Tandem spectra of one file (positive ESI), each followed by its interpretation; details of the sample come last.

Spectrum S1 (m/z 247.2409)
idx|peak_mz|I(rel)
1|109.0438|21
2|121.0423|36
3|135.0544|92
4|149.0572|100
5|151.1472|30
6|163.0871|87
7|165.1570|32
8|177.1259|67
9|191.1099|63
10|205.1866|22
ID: The ion is C18H31+. A better scan would help confirm this. Much of the strong signal is not assigned to this ion. It comes off at 25.0 min.

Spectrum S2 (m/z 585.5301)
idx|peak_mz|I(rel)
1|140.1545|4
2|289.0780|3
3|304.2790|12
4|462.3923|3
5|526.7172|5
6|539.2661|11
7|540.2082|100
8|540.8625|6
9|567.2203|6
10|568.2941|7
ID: Ion formula probably C36H70N2NaO2+. Another ion of the same compound would help confirm this. Much of the strong signal is not assigned to this ion. It comes off at 24.0 min.

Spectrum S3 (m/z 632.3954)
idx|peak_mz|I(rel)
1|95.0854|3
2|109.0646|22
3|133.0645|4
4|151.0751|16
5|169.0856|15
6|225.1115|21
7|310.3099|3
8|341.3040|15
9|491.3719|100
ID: Small ions: 109.0646 C7H9O+. Formula candidates: C36H58NO6S+ (score 0.23, explains 95%); C32H58NO11+ (score 0.08, explains 95%). It comes off at 24.4 min.

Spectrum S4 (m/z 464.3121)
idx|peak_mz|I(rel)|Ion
1|95.0854|6|C7H11+
2|155.0099|100|C3H8O5P+
3|171.1373|7|C10H19O2+
4|267.2675|12|C18H35O+
5|292.2993|18|C20H38N+
6|310.3096|60|C20H40NO+
7|341.3039|11|C21H41O3+
8|421.2710|9|C21H42O6P+ (loss of C2H5N)
9|446.3014|7|C23H45NO5P+ (loss of H2O)
10|464.3116|21|C23H47NO6P+ precursor
ID: Likely formula C23H46NO6P ([M+H]+, ion C23H47NO6P+). Likely class: Glycerophospholipids. (p = 0.78). It comes off at 23.8 min.

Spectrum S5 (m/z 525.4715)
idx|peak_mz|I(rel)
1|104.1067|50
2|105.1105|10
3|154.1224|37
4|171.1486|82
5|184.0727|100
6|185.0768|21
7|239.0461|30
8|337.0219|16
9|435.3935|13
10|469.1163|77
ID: Small ions: 154.1224 C9H16NO+, 104.1067 C5H14NO+. Often a marker: 104.1067 (choline); isomers are possible. It comes off at 24.7 min.

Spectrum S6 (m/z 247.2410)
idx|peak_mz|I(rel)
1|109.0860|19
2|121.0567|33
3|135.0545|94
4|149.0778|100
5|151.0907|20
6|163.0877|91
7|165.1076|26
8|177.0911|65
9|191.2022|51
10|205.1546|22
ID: The ion is C18H31+. A better scan would help confirm this. Much of the strong signal is not assigned to this ion. It comes off at 24.0 min.

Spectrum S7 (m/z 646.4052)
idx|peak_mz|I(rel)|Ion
1|334.2050|9|
2|342.3622|13|
3|348.9519|9|
4|505.4486|100|C32H59NO3+•
5|548.5135|20|
6|557.7101|7|
7|599.6179|9|
8|603.3314|28|
9|613.5252|11|
10|628.4749|26|
ID: Tentatively the lipid PE 28:3;O (C33H60NO9P, [M+H]+). A better scan would help confirm this. (p = 0.71). It comes off at 25.1 min.

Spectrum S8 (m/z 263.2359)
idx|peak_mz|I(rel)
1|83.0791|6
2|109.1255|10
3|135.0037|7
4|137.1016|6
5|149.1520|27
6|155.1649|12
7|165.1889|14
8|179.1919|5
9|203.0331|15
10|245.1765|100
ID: The ion is C18H31O+. A better scan would help confirm this. Much of the strong signal is not assigned to this ion. It comes off at 24.8 min.

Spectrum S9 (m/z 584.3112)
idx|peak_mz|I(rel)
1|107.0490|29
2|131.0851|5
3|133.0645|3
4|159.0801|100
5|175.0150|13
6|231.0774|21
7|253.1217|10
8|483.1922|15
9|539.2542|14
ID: Precursor loses C2H7N to 539.2542. Small ions: 107.0490 C7H7O+. Formula candidates: C33H47NO6P+ (score 0.45, explains 97%). It comes off at 24.0 min.

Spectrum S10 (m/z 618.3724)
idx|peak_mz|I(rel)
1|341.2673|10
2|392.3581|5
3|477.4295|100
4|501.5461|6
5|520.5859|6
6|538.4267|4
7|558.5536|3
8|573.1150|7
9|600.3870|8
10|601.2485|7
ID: The ion is C31H57NO9P+. A better scan would help confirm this. It comes off at 23.5 min.

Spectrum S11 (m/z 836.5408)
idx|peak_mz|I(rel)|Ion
1|93.0701|3|
2|95.0854|7|C7H11+
3|184.0728|100|C5H15NO4P+
4|207.9973|6|
5|341.3029|13|C21H41O3+
6|651.3820|4|
7|651.5330|19|
8|677.4777|5|C43H65O6+
9|695.4854|11|
10|749.5005|8|
ID: Probably PS 40:6, C46H78NO10P, as [M+H]+. (p = 0.89). It comes off at 24.9 min.

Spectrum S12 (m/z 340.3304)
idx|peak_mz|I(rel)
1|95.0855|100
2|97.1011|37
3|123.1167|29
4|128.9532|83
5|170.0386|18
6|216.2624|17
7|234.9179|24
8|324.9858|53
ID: Small ions: 123.1167 C9H15+, 97.1011 C7H13+, 95.0855 C7H11+. It comes off at 25.0 min.

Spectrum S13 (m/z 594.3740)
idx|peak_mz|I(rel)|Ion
1|98.0599|4|
2|140.0701|4|C7H10NO2+
3|142.0259|5|C2H9NO4P+
4|167.9793|3|
5|172.0965|18|C8H14NO3+
6|184.0730|5|C5H15NO4P+
7|340.0048|4|
8|341.3040|100|C21H41O3+
9|435.3461|4|
ID: Tentatively the lipid PE 24:1;O (C29H56NO9P, [M+H]+). (p = 0.53). It comes off at 24.9 min.

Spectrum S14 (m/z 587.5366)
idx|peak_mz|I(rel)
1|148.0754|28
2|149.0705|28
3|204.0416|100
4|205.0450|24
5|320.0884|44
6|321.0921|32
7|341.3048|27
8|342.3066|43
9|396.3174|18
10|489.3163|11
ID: Unassigned. It comes off at 24.1 min.

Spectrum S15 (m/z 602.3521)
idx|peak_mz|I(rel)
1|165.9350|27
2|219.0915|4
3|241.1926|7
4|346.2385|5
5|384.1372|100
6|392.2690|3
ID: The ion is C34H49N3NaO5+. A better scan would help confirm this. It comes off at 25.1 min.

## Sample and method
Source: Mus musculus
Instrument: LTQ Orbitrap Velos
This injection: treatment: wild-type West Nile virus; time: 2 days; strain: C57BL/6J; material: brain cortex; extract: MPLEx chloroform/methanol, lipid phase; method: LC-MS/MS lipidomics, positive mode, C18 150 mm
Data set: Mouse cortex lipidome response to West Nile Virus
